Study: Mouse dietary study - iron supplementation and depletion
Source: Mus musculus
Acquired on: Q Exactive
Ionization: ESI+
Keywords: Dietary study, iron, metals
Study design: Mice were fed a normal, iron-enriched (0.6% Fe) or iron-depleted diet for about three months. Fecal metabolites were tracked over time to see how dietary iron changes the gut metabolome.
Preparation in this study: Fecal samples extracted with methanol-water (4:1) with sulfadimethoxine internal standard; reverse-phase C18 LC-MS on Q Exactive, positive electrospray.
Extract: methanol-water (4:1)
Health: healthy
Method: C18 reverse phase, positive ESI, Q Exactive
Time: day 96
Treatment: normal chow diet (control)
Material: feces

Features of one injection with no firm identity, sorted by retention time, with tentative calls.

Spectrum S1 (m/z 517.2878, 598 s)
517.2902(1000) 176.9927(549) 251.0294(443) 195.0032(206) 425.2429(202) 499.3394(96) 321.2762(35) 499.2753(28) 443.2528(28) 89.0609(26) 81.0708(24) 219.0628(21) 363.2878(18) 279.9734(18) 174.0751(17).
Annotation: A weak lead: LPG O-18:2, C24H47O8P, [M+Na]+. (p = 0.65).
Peaks: 81.0708 C6H9+; 89.0609 C4H9O2+; 176.9927 C3H7NaO5P+; 195.0032 C3H9NaO6P+; 251.0294 C6H13NaO7P+; 425.2429 C21H39NaO5P+ loss of C3H8O3; 517.2902 C24H47NaO8P+ precursor

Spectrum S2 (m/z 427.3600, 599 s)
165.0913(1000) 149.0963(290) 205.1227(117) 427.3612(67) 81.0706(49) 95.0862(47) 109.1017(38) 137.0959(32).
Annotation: Ranked ion formulas (unconfirmed): C26H51O2S+ 0.50. If C26H51O2S+: assigned ions: 149.0963 C10H13O+, 95.0862 C7H11+, 81.0706 C6H9+.

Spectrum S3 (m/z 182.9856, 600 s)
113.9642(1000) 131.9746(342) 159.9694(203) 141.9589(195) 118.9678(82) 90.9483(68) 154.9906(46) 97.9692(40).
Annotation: Reads as inorganic or metal-containing ion. (p = 0.80)

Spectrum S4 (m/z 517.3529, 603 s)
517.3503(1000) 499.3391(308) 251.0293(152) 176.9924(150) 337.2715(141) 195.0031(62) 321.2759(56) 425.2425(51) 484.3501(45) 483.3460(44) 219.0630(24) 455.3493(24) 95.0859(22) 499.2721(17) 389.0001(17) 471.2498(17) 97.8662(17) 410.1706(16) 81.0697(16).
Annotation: Tentative composition C29H50NaO6+. This scan alone may not settle the call.

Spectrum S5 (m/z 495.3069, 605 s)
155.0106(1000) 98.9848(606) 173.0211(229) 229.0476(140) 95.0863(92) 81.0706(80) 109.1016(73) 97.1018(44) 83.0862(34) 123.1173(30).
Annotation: Likely formula C24H47O8P ([M+H]+, ion C24H48O8P+). (p = 0.99).
Peaks: 81.0706 C6H9+; 95.0863 C7H11+; 97.1018 C7H13+; 98.9848 H4O4P+; 109.1016 C8H13+; 155.0106 C3H8O5P+; 173.0211 C3H10O6P+; 229.0476 C6H14O7P+

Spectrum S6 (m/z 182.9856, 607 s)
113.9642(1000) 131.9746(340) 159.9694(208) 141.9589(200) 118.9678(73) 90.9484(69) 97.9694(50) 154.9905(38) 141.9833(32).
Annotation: Reads as inorganic or metal-containing ion. (p = 0.80)

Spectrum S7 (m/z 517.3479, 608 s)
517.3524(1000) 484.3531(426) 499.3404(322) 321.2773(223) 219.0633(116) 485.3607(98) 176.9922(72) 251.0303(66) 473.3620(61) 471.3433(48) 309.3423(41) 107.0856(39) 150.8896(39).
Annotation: Likely formula C29H50O6 ([M+Na]+, ion C29H50NaO6+). (p = 0.73).
Peaks: 107.0856 C8H11+; 219.0633 C10H12NaO4+; 321.2773 C19H38NaO2+; 473.3620 C28H50NaO4+ loss of CO2; 499.3404 C29H48NaO5+ loss of H2O; 517.3524 C29H50NaO6+ precursor

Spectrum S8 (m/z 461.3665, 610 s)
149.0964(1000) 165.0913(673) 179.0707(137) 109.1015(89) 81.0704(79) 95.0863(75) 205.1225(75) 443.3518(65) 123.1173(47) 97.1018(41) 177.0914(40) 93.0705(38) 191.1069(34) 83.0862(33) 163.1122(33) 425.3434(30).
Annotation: Ranked ion formulas (unconfirmed): C26H53O4S+ 0.49. Fragments with one fitting formula: 149.0964 C10H13O+, 109.1015 C8H13+, 95.0863 C7H11+, 81.0704 C6H9+.
